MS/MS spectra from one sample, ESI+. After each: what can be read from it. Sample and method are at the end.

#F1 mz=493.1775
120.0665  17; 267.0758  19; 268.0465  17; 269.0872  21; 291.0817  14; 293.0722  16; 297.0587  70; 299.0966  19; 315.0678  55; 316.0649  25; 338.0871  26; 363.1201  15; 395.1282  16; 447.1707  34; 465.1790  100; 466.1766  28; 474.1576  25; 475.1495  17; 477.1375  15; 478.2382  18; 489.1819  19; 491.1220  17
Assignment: Neutral losses: CO to 465.1790, CH2O2 to 447.1707. Low-mass fragments fit 120.0665 C4H10NO3+. RT = 6.0 min

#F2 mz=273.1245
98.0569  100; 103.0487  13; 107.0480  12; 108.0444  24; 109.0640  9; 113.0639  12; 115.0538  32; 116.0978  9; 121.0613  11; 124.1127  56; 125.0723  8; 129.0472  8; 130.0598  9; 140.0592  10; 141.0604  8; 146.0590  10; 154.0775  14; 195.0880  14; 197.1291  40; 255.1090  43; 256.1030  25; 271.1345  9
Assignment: Low-mass fragments fit 125.0723 C6H9N2O+, 124.1127 C8H14N+. RT = 6.0 min

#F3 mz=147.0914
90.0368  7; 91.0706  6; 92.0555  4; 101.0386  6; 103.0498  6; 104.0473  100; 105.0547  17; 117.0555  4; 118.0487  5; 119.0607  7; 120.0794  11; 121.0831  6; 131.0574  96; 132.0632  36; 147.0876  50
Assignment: Neutral losses: HCN to 120.0794. Low-mass fragments fit 101.0386 C8H5+. RT = 6.2 min

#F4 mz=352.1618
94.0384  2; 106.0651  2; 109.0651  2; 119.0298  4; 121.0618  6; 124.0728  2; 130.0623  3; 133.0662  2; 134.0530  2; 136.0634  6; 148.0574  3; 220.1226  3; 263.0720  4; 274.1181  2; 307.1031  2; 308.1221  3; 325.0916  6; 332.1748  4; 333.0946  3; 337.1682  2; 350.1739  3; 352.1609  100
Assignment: Neutral losses: C2H7N to 307.1031. Low-mass fragments fit 106.0651 C7H8N+. RT = 6.2 min

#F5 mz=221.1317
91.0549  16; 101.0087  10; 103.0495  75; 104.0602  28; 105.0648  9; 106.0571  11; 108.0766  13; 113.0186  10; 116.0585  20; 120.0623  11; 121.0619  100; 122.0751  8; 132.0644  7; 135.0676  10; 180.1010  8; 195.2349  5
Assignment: Low-mass fragments fit 103.0495 C3H7N2O2+, 91.0549 C7H7+. Possible markers: 91.0549 (benzyl or tropylium). RT = 6.3 min

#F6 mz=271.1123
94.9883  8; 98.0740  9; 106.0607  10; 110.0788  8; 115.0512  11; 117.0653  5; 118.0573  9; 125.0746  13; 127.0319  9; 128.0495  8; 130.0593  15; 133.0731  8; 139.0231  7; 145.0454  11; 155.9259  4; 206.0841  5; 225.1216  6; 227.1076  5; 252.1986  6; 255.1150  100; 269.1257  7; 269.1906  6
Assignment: Low-mass fragments fit 117.0653 C4H9N2O2+. RT = 6.3 min

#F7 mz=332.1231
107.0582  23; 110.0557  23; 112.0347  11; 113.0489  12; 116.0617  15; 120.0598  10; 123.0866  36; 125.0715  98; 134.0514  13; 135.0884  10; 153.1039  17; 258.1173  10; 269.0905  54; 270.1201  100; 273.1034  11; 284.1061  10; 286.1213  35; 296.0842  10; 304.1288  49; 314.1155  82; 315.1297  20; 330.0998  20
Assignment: Neutral losses: CO to 304.1288. RT = 6.3 min

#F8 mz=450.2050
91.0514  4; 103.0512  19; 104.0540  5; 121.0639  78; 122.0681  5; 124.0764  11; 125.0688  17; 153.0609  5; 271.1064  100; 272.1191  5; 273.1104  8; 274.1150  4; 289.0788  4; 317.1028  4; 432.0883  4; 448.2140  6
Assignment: Ion formula probably C25H28N3O5+. RT = 6.3 min

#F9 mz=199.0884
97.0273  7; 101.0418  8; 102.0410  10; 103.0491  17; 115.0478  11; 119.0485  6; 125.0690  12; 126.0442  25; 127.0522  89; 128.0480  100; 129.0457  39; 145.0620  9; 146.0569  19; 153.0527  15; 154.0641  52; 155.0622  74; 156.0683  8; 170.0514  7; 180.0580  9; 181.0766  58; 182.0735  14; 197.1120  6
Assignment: Ion formula probably C12H11N2O+. The call may need more than this one scan. Some main peaks are unassigned, so the spectrum may be mixed. RT = 6.5 min

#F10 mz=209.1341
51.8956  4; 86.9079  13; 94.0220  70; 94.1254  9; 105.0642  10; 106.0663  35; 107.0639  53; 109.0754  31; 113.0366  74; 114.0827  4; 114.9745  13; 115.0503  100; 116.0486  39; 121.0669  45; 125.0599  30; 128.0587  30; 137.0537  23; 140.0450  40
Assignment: Unassigned. RT = 6.5 min

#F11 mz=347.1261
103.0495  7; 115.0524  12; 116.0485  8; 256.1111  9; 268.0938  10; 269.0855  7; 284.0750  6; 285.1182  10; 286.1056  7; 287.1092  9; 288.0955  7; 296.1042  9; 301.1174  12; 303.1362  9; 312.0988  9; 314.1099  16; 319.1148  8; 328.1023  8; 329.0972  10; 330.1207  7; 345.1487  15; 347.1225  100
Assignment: Neutral losses: CO2 to 303.1362. Low-mass fragments fit 103.0495 C3H7N2O2+. RT = 6.5 min

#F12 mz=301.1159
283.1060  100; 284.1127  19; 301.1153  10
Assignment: Neutral losses: H2O to 283.1060. Candidate ion formulas, none certain: C17H15F2N2O+ (64% of fragment height); C11H17N4O6+ (60% of fragment height). The first would be C17H14F2N2O as [M+H]+. RT = 6.6 min

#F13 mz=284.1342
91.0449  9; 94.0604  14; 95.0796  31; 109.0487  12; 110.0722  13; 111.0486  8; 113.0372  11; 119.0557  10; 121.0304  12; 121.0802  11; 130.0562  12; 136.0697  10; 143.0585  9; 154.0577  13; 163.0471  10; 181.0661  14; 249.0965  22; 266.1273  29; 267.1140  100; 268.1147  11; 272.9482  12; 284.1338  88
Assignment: Neutral losses: H2O + NH3 to 249.0965. Low-mass fragments fit 109.0487 C3H9O4+. RT = 6.6 min

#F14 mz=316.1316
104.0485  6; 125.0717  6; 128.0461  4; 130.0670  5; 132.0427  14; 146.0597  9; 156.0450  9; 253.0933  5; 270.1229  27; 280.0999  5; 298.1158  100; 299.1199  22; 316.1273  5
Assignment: Likely formula C16H17N3O4 ([M+H]+, ion C16H18N3O4+). RT = 6.6 min

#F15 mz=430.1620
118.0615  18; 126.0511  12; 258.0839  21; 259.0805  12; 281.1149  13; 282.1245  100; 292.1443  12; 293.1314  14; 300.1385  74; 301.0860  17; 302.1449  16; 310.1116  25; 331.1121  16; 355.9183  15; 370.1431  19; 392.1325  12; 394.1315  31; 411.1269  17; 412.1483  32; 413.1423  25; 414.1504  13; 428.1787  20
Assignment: Neutral losses: H2O to 412.1483. Candidate ion formulas, none certain: C22H22F2N3O4+ (73% of fragment height). RT = 6.6 min

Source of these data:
Organism: Streptomyces
Mass spectrometer: GCT
Study design: Streptomyces isolates were obtained from marine sponges around an island and profiled by mass spectrometry. The runs are four different isolates without replicates or a designed comparison.
Material: bacterial culture isolated from marine sponge
Setting: marine sponge-associated
Study: Streptomyces from around Sabang island
